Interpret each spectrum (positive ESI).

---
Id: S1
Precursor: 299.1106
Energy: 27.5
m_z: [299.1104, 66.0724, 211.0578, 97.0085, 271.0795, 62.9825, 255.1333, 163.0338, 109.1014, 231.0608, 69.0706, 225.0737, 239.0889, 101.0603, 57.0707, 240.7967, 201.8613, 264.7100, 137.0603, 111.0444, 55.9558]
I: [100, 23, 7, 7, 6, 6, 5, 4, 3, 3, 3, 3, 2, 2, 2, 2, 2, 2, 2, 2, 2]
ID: Ion formula C12H20NaO7+; adduct and structure open. Observed at 1161 s.

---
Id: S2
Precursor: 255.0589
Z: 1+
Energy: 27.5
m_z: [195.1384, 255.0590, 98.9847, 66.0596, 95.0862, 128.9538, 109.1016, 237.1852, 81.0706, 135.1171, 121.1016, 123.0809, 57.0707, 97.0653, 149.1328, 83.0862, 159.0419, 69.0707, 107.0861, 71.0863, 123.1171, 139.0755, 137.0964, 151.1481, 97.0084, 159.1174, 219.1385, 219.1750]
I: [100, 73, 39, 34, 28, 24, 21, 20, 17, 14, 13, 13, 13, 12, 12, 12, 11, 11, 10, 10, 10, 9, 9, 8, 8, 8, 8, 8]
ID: Unassigned. The spectrum may be mixed. Observed at 1164 s.

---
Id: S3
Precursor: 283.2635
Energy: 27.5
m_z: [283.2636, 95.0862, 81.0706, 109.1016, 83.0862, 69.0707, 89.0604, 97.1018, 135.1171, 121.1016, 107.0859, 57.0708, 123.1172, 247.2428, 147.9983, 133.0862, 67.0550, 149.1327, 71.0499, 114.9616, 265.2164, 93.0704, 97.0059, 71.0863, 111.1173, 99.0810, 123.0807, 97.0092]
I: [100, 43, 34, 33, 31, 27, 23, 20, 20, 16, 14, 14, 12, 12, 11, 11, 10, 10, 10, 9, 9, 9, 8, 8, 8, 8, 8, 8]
ann: ["C18H35O2+ precursor", "C7H11+ loss of C11H24O2", "C6H9+", "C8H13+ loss of C10H22O2", "C6H11+", "C5H9+", null, "C7H13+ loss of C11H22O2", "C10H15+ loss of C8H20O2", "C9H13+ loss of C9H22O2", "C8H11+ loss of C10H24O2", "C4H9+", "C9H15+ loss of C9H20O2", "C18H31+ loss of 2 H2O", null, null, "C5H7+", "C11H17+ loss of C7H18O2", "C4H7O+", null, null, "C7H9+ loss of C11H26O2", null, "C5H11+", "C8H15+ loss of C10H20O2", "C6H11O+ loss of C12H24O", "C8H11O+ loss of C10H24O", null]
ID: Likely formula C18H34O2 ([M+H]+, ion C18H35O2+). Observed at 1161 s.

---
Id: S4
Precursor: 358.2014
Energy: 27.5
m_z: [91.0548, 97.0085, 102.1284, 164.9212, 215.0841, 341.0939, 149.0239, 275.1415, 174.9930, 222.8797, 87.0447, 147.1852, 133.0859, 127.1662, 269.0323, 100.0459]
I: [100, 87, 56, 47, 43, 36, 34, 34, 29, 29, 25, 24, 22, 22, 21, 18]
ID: Ion formula probably C21H28NO4+. This scan alone may not settle the call. Some main peaks are unassigned, so the spectrum may be mixed. Observed at 1158 s.

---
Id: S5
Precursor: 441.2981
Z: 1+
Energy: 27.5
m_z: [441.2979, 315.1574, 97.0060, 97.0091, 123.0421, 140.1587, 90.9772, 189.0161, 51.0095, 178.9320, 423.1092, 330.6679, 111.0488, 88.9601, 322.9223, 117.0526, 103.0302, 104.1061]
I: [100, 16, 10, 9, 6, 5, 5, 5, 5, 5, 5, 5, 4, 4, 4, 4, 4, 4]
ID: Ion formula probably C26H42NaO4+. This spectrum alone may not be enough to confirm it. Observed at 1156 s.

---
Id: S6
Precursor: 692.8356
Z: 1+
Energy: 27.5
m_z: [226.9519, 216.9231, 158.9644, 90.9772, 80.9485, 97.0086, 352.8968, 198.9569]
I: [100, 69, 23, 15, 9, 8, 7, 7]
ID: Reads as inorganic or metal-containing ion. Observed at 1156 s.

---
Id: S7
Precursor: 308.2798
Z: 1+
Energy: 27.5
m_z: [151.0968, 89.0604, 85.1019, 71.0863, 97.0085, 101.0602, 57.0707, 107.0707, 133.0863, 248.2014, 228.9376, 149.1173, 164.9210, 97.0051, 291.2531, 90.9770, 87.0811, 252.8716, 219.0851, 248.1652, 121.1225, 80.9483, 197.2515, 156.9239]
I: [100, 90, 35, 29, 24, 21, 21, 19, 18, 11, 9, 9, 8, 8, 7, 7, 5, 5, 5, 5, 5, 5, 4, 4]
ann: ["C6H15O4+ loss of C10H23N", null, "C6H13+", "C5H11+", null, "C5H9O2+", "C4H9+", "C4H11O3+", null, null, null, "C7H17O3+ loss of C9H21NO", null, null, "C16H35O4+ loss of NH3", null, "C5H11O+", null, null, null, null, null, null, null]
ID: [M+NH4]+ of C16H34O4; a weak lead is 2-[2-(2-decoxyethoxy)ethoxy]ethanol, CCCCCCCCCCOCCOCCOCCO or something close to it. Class: Organooxygen compounds. Observed at 1156 s.
Candidates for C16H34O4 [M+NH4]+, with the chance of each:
  2-[2-(2-decoxyethoxy)ethoxy]ethanol, CCCCCCCCCCOCCOCCOCCO 39%
  2-[2-(2-decan-2-yloxyethoxy)ethoxy]ethanol, CCCCCCCCC(C)OCCOCCOCCO 18%
  other 43%

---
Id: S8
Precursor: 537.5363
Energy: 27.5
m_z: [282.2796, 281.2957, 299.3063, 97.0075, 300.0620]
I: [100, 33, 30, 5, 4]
ann: ["C18H36NO+", "C18H37N2+", "C18H39N2O+", null, null]
ID: Likely N-[2-(hexadecanoylamino)ethyl]hexadecanamide, CCCCCCCCCCCCCCCC(=O)NCCNC(=O)CCCCCCCCCCCCCCC or a close isomer (C34H68N2O2, [M+H]+). Class: Fatty Acyls. Observed at 1158 s.
Candidates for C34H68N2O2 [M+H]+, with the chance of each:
  N-[2-(hexadecanoylamino)ethyl]hexadecanamide, CCCCCCCCCCCCCCCC(=O)NCCNC(=O)CCCCCCCCCCCCCCC 72%
  2-hexyl-N-[2-(2-hexyldecanoylamino)ethyl]decanamide, CCCCCCCCC(CCCCCC)C(=O)NCCNC(=O)C(CCCCCC)CCCCCCCC 4%
  other 24%

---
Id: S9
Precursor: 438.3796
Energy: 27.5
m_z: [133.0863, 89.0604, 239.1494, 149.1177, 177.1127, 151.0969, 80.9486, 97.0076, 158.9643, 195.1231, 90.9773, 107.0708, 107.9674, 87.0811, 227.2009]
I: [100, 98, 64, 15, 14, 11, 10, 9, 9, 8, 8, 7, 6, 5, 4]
ann: [null, null, "C10H23O6+ loss of C13H29N", "C7H17O3+", null, "C6H15O4+", null, null, null, "C8H19O5+", null, "C4H11O3+", null, "C5H11O+", "C14H27O2+"]
ID: Likely formula C23H48O6 ([M+NH4]+, ion C23H52NO6+). Class: Organooxygen compounds. Observed at 1158 s.
Candidates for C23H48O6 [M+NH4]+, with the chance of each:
  2-[2-[2-[2-(2-tridecoxyethoxy)ethoxy]ethoxy]ethoxy]ethanol, CCCCCCCCCCCCCOCCOCCOCCOCCOCCO 13%
  CCCCCCCCCCCC(C)OCCOCCOCCOCCOCCO (in silico) 8%
  CCCCCCCC(CCCCC)OCCOCCOCCOCCOCCO 3%
  other 76%

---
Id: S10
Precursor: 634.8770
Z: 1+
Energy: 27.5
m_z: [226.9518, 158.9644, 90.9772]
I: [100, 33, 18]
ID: Reads as inorganic or metal-containing ion. Observed at 1161 s.

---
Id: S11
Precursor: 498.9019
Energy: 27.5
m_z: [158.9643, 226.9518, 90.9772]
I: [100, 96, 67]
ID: Probably not a sample metabolite as such: salt cluster ion, C7H3O10F6Na6+. Observed at 1155 s.

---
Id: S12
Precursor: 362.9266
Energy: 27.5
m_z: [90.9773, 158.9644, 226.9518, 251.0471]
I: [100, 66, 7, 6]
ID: Probably not a sample metabolite as such: salt cluster ion, C5H5O10Na6+. Observed at 1165 s.

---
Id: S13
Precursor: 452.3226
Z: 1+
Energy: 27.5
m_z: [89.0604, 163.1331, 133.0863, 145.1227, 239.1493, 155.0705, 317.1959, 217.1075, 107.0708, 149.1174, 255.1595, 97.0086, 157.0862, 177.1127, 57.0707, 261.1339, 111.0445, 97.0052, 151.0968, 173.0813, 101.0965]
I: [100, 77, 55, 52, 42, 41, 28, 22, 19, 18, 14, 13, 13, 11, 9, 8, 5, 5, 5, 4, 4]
ann: ["C4H9O2+", "C8H19O3+ (piece *OCCOCCOCCCC)", "C6H13O3+", "C8H17O2+ (piece *CCOCCOCCCC)", "C10H23O6+", "C8H11O3+", null, "C10H17O5+", "C4H11O3+", "C7H17O3+", null, null, "C8H13O3+", "C8H17O4+", "C4H9+ (piece *CCCC)", null, "C6H7O2+", null, "C6H15O4+", "C8H13O4+", "C6H13O+ (piece *CCOCCCC)"]
ID: Likely Bis[2-(2-butoxyethoxy)ethyl] hexandioate, CCCCOCCOCCOC(=O)CCCCC(=O)OCCOCCOCCCC (C22H42O8, [M+NH4]+). Observed at 1158 s.
Candidates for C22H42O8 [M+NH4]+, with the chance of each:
  Bis[2-(2-butoxyethoxy)ethyl] hexandioate, CCCCOCCOCCOC(=O)CCCCC(=O)OCCOCCOCCCC 71%
  other 29%

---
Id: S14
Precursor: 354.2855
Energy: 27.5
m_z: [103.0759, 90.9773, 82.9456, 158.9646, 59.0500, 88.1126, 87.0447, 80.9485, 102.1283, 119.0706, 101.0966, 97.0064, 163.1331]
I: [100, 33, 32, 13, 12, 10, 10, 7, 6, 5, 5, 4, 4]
ann: ["C5H11O2+", null, null, null, "C3H7O+", null, "C4H7O2+", null, null, "C5H11O3+", "C6H13O+", null, "C8H19O3+ loss of C9H21NO3"]
ID: [M+NH4]+ of C17H36O6; best candidate, uncertain: CCCCOCCOCCOCOCCOCCOCCCC. Observed at 1164 s.
Candidates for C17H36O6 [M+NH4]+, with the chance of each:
  CCCCOCCOCCOCOCCOCCOCCCC 61%
  other 39%

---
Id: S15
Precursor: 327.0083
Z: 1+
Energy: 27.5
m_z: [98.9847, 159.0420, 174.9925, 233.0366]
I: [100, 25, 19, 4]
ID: Ion formula probably C9H19Cl3O4P+. Observed at 1165 s.

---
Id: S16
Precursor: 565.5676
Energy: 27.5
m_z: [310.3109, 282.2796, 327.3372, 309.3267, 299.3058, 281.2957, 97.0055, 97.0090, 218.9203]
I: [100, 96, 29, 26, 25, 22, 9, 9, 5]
ann: ["C20H40NO+", "C18H36NO+", "C20H43N2O+", "C20H41N2+", "C18H39N2O+", "C18H37N2+", null, null, null]
ID: Likely N-[2-(hexadecanoylamino)ethyl]octadecanamide, CCCCCCCCCCCCCCCCCC(=O)NCCNC(=O)CCCCCCCCCCCCCCC or a close isomer (C36H72N2O2, [M+H]+). Observed at 1156 s.
Candidates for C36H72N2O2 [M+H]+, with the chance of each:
  N-[2-(hexadecanoylamino)ethyl]octadecanamide, CCCCCCCCCCCCCCCCCC(=O)NCCNC(=O)CCCCCCCCCCCCCCC 72%
  other 28%

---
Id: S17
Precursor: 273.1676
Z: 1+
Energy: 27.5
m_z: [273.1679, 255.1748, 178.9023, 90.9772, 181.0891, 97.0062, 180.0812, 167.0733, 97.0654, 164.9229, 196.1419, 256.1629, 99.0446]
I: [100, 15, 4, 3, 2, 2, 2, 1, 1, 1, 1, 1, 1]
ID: Ion formula C12H26NaO5+; adduct and structure open. This ion alone may not settle the call. Observed at 1160 s.

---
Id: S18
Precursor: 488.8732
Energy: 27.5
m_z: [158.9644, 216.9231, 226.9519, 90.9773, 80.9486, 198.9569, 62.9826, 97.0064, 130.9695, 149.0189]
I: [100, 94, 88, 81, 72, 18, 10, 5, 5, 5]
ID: Reads as inorganic or metal-containing ion. Observed at 1160 s.

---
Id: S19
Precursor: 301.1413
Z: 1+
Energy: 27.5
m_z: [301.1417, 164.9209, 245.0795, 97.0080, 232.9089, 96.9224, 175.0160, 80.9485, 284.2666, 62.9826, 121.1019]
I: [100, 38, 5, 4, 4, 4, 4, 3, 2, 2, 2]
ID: Ion formula C16H22NaO4+; adduct and structure open. This ion alone may not settle the call. Observed at 1160 s.

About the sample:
Source: Homo sapiens
MS platform: Thermo Q Exactive Orbitrap
Preparation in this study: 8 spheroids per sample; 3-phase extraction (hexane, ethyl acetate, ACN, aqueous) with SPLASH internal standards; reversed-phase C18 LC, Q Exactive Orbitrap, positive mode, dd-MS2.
Time: day 12
Method: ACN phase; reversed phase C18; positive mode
Extract: ACN phase
Strain: TERT-hWA
Material: Adipocyte spheroids
Treatment: adipogenic differentiation cocktail
Dataset: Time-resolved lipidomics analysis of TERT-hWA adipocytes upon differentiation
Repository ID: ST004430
